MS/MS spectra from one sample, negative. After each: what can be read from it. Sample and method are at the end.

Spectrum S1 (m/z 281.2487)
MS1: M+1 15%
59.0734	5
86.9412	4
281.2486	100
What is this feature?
Ion formula C18H33O2-; adduct and structure open. A better scan would help confirm this. Eluted at 9.4 min. Energy setting: 77.

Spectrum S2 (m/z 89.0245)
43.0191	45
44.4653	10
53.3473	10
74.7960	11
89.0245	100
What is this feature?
Ion formula C3H5O3-; adduct and structure open. A better scan would help confirm this. Confidence 0.98. Eluted at 9.4 min. Energy setting: 77.
Assigned peaks: m/z 43.0191 C2H3O- loss of CH2O2 | m/z 89.0245 C3H5O3- precursor

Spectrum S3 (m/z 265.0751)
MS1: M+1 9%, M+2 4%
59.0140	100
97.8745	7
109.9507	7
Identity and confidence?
Best ion formula, uncertain: C10H17O6S-. Confidence 0.71. Eluted at 9.4 min. Energy setting: 77.
Assigned peaks: m/z 59.0140 C2H3O2-

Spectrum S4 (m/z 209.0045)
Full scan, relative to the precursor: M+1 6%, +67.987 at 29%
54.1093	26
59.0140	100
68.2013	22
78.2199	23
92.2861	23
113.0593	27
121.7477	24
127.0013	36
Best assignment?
Reads as salt cluster ion (C5H7O6Na2-). A better scan would help confirm this. Confidence 0.94. Eluted at 9.4 min. Energy setting: 77.

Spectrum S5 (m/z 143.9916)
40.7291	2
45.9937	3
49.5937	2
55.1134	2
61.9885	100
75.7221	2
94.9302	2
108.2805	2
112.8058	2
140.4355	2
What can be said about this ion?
Reads as salt cluster ion (C2H3NO5Na-). A better scan would help confirm this. Confidence 0.95. Eluted at 9.4 min. Energy setting: 77.

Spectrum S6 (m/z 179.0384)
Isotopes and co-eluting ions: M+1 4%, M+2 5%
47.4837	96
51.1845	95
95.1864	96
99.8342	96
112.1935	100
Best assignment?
Best ion formula, uncertain: C6H11O4S-. A better scan would help confirm this. Some main peaks are unassigned, so the spectrum may be mixed. Eluted at 9.4 min. Energy setting: 77.

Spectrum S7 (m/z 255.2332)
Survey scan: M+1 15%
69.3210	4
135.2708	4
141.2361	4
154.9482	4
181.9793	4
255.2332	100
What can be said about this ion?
Ion formula C16H31O2-; adduct and structure open. A better scan would help confirm this. Eluted at 9.4 min. Energy setting: 77.

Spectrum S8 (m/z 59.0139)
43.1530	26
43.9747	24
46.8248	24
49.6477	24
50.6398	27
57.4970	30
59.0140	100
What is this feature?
Ion formula C2H3O2-; adduct and structure open. A better scan would help confirm this. Some main peaks are unassigned, so the spectrum may be mixed. Eluted at 9.4 min. Energy setting: 77.

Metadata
Sample origin: Escherichia coli
Acquired on: Thermo Orbitrap Exploris 240
Sample metadata: strain: clinical isolate; material: bacterial cell pellet; dose: 4x MIC; time: 0 h
Study: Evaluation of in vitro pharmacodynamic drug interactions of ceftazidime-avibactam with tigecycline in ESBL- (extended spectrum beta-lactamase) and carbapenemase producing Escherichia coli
